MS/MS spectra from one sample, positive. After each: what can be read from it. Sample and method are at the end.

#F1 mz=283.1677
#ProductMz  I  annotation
67.055  16  C5H7+
69.034  13  C4H5O+
79.055  11  C6H7+
81.070  15  C6H9+
85.065  50  C5H9O+
93.070  13  C7H9+
95.086  12  C7H11+
101.060  16  C5H9O2+
105.070  26  C8H9+
107.049  12  C7H7O+
107.085  24  C8H11+
121.101  14  C9H13+
123.044  27  C7H7O2+
123.080  13  C8H11O+
125.096  22  C8H13O+
135.080  13  C9H11O+
145.101  17  C11H13+
163.111  34  C11H15O+
165.091  13  C10H13O2+
181.085  100
191.106  17  C12H15O2+ loss of C7H8
201.126  16  C14H17O+ loss of C5H6O
209.080  45
219.137  27  C14H19O2+ loss of C5H4
229.122  16  C15H17O2+ loss of C4H6
247.131  22
265.140  38
283.170  16  C19H23O2+ (precursor)
Assignment: Tentative composition C19H23O2+. (p = 0.68). Retention time: 8.1 min.
Chance of each structure for C19H24O3 [M+H-H2O]+: Testolactone, CC12CCC3C(CCC4=CC(=O)C=CC43C)C1CCC(=O)O2 23%; not listed 77%

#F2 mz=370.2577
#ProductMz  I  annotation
73.047  100
81.070  16  C6H9+
91.058  30
95.086  22  C7H11+
107.086  16  C8H11+
121.101  15  C9H13+
131.085  15  C10H11+
197.132  18  C15H17+
201.164  18  C15H21+
209.116  41  C12H17O3+
211.148  64
253.194  57  C19H25+
257.153  24  C17H21O2+
261.148  18
268.977  37
270.192  17
271.169  28  C18H23O2+ loss of C2H13NO3
271.205  65  C19H27O+ loss of CH9NO4
275.200  15  C18H27O2+ loss of C2H9NO3
277.179  37  C17H25O3+ loss of C3H11NO2
285.008  75
289.178  19
299.200  40  C20H27O2+ loss of H9NO3
316.198  23
317.173  17
317.210  58  C20H29O3+ loss of 2 H2O + NH3
334.208  16
355.068  15
Assignment: Ion C20H36NO5+, likely [M+NH4]+ of C20H32O5; structure open. (p = 0.96). Retention time: 8.2 min.

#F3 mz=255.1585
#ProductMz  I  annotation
81.070  57  C6H9+
93.070  35  C7H9+
95.086  59  C7H11+
105.070  31  C8H9+
107.085  65  C8H11+
109.101  44  C8H13+
119.085  41  C9H11+
121.101  39  C9H13+
131.085  26  C10H11+
133.101  33  C10H13+
135.117  26  C10H15+
145.101  35  C11H13+
147.117  28  C11H15+
149.132  44  C11H17+
159.116  38  C12H15+ loss of C2H8O4
161.132  36  C12H17+ loss of C2H6O4
163.074  27
173.132  58  C13H17+ loss of CH6O4
189.163  100
191.142  41
201.126  31
201.163  35
207.173  59
219.137  72  C14H19O2+ loss of 2 H2O
219.173  40
225.183  44
237.148  24  C14H21O3+ loss of H2O
237.184  38
Assignment: Ion formula C14H23O4+; adduct and structure open. (p = 0.99). Retention time: 8.2 min.

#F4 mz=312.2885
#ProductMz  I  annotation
67.055  18  C5H7+
68.050  17  C4H6N+
69.070  23  C5H9+
79.055  17  C6H7+
81.070  33  C6H9+
83.086  15  C6H11+
86.060  100  C4H8NO+
91.055  74  C7H7+
93.070  15  C7H9+
94.065  7  C6H8N+
95.086  41  C7H11+
97.101  11  C7H13+
100.076  8  C5H10NO+
105.070  18  C8H9+
107.086  12  C8H11+
109.101  25  C8H13+
119.086  12  C9H11+
121.101  11  C9H13+
123.117  7  C9H15+
133.101  17  C10H13+
135.117  9  C10H15+
147.117  14  C11H15+
149.023  28
259.241  7  C19H31+ loss of 2 H2O + NH3
264.267  30  C18H34N+ loss of CH4O2
276.268  17  C19H34N+ loss of 2 H2O
294.278  84  C19H36NO+ loss of H2O
295.282  11
Assignment: Tentatively the lipid SPB 19:2;O2 (C19H37NO2, [M+H]+). (p = 0.87). Retention time: 8.2 min.

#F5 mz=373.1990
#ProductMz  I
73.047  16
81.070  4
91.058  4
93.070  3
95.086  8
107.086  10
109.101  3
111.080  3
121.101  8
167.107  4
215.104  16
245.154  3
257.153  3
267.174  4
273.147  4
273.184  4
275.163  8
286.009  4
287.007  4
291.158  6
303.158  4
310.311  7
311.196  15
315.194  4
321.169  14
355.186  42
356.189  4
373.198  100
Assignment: By mass alone: 167.107 C10H15O2+, 121.101 C9H13+, 111.080 C7H11O+, 109.101 C8H13+, 107.086 C8H11+, 95.086 C7H11+, 93.070 C7H9+, 81.070 C6H9+. No confident formula. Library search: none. Retention time: 8.2 min.

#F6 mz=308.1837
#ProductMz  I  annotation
81.070  5  C6H9+
95.086  8  C7H11+
99.044  9  C5H7O2+
107.086  6  C8H11+
109.101  6  C8H13+
119.086  5  C9H11+
131.085  5  C10H11+
133.101  5  C10H13+
147.116  5  C11H15+
151.075  5  C9H11O2+
157.101  5  C12H13+
159.117  4  C12H15+
175.112  4
215.143  10  C15H19O+ loss of C2H7NO3
217.158  7  C15H21O+ loss of C2H5NO3
227.106  18  C15H15O2+ loss of C2H11NO2
227.141  10
243.138  4  C16H19O2+ loss of CH7NO2
245.153  14  C16H21O2+ loss of CH5NO2
255.137  100  C17H19O2+ loss of 2 H2O + NH3
256.140  11
261.148  4  C16H21O3+ loss of CH5NO
261.185  4
273.148  74  C17H21O3+ loss of H2O + NH3
274.150  9
289.179  5
291.123  24
291.159  6  C17H23O4+ loss of NH3
Assignment: Ion C17H26NO4+, likely [M+NH4]+ of C17H22O4; structure open. (p = 0.78). Retention time: 8.2 min.

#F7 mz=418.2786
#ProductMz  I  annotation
81.070  13  C6H9+
85.029  14  C4H5O2+
95.086  14  C7H11+
107.086  4  C8H11+
108.045  10
109.101  10  C8H13+
119.085  7  C9H11+
121.101  7  C9H13+
123.117  4
127.038  4
128.034  15
133.101  8  C10H13+
135.117  9  C10H15+
147.116  7  C11H15+
161.132  4
163.148  9  C12H19+
191.179  31  C14H23+
203.179  35  C15H23+
209.189  39  C14H25O+
210.192  3
221.189  38  C15H25O+
222.193  7
239.200  100  C15H27O2+
240.203  10
244.097  8
246.076  7
288.085  25
331.120  8
Assignment: Ion C21H40NO7+, likely [M+NH4]+ of C21H36O7; structure open. (p = 0.83). Retention time: 8.3 min.
Chance of each structure for C21H36O7 [M+NH4]+: C=C1CCC2C(C)(CO)CCCC2(C)C1COC1OC(CO)C(O)C(O)C1O 5%; Xianglinmaojueside A, C=C1CCC2C(C)(C)C(O)CCC2(C)C1COC1OC(CO)C(O)C(O)C1O 4%; C=C1CCC(O)C2(C)CCC(C(C)(C)OC3OC(CO)C(O)C(O)C3O)CC12 3%; not listed 88%

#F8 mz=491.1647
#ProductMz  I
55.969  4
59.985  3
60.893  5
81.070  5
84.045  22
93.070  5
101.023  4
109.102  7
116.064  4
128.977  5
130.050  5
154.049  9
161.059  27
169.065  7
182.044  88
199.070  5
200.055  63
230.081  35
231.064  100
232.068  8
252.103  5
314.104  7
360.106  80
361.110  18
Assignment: By mass alone: 130.050 C5H8NO3+, 109.102 C8H13+, 84.045 C4H6NO+, 81.070 C6H9+. Often a marker: 84.045 (glutamate or glutamine fragment); isomers are possible. Candidate ion formulas, none certain: C23H27N2O10+, score 0.44. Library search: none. Retention time: 8.3 min.

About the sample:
Listed for the study as a whole: Bacteria, Fungi
Mass spectrometer: Q Exactive Plus
Run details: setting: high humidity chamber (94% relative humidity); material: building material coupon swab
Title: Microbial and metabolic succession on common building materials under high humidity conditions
